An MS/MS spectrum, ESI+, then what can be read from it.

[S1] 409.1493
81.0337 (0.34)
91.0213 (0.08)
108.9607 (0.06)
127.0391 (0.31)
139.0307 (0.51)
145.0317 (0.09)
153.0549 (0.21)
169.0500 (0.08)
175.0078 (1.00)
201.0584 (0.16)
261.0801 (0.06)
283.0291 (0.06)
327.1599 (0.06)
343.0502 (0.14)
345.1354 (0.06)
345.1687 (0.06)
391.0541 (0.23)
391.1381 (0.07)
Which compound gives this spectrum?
Ion C20H25O9+, likely [M+H]+ of C20H24O9; structure open. RT 5.3 min.
Peak assignments: 81.0337 = C5H5O+ | 127.0391 = C6H7O3+ | 153.0549 = C8H9O3+ | 169.0500 = C8H9O4+ | 175.0078 = C2H7O9+ | 391.1381 = C20H23O8+ (H2O lost)

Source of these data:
Source given for the study: environmental samples
Mass spectrometer: Q Exactive
Preparation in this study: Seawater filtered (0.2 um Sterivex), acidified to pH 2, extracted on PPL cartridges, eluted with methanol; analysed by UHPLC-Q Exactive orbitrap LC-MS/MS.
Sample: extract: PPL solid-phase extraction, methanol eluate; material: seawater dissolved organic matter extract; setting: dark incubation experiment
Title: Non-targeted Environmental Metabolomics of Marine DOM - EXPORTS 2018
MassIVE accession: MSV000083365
